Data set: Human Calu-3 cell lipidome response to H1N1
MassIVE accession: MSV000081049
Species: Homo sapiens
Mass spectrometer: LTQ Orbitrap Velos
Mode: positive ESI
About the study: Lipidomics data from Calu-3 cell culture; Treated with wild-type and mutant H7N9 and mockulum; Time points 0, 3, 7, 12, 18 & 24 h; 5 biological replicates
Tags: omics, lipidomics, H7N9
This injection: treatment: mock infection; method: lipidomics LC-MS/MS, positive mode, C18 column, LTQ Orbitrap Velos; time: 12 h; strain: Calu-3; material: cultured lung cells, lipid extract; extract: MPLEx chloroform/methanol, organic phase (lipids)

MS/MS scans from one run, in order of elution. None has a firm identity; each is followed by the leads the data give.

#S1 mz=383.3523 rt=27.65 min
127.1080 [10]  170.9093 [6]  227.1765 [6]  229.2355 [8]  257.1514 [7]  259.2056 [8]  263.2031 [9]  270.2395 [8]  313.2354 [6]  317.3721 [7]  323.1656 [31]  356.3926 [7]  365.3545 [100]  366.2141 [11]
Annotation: Composition C24H47O3+; not identified further. This scan alone may not settle the call.

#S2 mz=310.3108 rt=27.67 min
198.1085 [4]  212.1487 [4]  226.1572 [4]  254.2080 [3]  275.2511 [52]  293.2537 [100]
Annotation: Ion formula probably C20H40NO+. Some main peaks are unassigned, so the spectrum may be mixed.

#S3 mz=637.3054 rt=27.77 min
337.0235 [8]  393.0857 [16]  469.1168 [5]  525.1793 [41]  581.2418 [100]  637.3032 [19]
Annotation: Ion formula probably C33H51O8P2+. Another ion of the same compound would help confirm this.
Peak assignments: 637.3032 C33H51O8P2+ precursor | 581.2418 C29H43O8P2+ (C4H8 lost) | 525.1793 C25H35O8P2+ | 469.1168 C21H27O8P2+ | 393.0857 C15H23O8P2+ | 337.0235 C11H15O8P2+

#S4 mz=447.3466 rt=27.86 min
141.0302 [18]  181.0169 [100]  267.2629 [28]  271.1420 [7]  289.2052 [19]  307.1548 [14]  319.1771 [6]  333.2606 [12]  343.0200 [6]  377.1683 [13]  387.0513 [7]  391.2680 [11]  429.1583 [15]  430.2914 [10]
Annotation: Ion formula probably C28H47O4+. This scan alone may not settle the call.

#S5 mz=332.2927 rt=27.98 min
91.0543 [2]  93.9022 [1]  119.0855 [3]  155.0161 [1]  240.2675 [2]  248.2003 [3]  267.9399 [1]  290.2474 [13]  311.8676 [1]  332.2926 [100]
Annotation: Small ions: 119.0855 C9H11+, 91.0543 C7H7+.

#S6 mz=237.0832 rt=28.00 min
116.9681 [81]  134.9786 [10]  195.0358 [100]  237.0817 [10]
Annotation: Probably not a sample metabolite as such: calcium adduct ion, CaC8H21O3S+.

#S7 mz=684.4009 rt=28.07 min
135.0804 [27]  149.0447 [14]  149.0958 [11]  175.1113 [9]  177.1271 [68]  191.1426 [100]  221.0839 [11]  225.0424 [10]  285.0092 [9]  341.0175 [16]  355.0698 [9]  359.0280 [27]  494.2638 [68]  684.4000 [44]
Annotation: Likely siloxane background ion.

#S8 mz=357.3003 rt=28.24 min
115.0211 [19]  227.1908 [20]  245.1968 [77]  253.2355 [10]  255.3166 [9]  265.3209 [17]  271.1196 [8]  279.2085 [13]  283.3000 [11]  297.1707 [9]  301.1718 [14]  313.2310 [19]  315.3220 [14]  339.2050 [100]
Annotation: Composition C21H41O4+; not identified further. This scan alone may not settle the call.

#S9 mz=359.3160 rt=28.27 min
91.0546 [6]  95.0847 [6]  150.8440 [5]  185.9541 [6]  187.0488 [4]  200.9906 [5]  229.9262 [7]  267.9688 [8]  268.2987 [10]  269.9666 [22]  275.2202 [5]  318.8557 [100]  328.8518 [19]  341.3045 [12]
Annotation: Ion formula probably C21H43O4+. This scan alone may not settle the call.

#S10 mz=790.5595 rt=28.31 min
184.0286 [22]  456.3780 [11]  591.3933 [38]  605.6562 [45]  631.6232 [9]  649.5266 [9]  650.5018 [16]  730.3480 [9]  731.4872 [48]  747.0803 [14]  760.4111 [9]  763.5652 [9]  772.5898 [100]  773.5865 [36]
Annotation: Ion formula probably C42H81NO10P+. This scan alone may not settle the call.

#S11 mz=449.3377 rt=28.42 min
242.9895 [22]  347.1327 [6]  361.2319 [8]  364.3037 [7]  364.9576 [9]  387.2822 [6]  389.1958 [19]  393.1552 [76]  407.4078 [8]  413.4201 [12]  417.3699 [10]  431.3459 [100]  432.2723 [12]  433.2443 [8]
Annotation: Ion formula probably C26H45N2O4+. This scan alone may not settle the call. Some main peaks are unassigned, so the spectrum may be mixed.

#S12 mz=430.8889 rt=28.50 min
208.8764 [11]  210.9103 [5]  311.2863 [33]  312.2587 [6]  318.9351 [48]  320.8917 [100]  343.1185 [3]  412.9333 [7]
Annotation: Likely inorganic or metal-containing ion. This scan alone may not settle the call.

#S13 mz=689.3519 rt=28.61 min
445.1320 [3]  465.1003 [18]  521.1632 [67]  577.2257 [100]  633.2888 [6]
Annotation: Candidate ion formulas, none certain: C30H58O15P+, score 0.30; C35H54NaO12+, score 0.11.

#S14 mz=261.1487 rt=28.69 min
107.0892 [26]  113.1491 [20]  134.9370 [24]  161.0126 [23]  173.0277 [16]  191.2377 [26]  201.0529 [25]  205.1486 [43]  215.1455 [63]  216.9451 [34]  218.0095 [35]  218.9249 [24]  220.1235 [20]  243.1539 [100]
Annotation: Ion formula probably C16H21O3+. Another ion of the same compound would help confirm this. Some main peaks are unassigned, so the spectrum may be mixed.

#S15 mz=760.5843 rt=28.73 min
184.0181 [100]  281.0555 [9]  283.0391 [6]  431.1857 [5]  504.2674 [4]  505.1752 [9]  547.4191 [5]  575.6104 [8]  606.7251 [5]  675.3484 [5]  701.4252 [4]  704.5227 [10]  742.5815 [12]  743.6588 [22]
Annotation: Ion formula probably C42H83NO8P+. This scan alone may not settle the call. Some main peaks are unassigned, so the spectrum may be mixed.
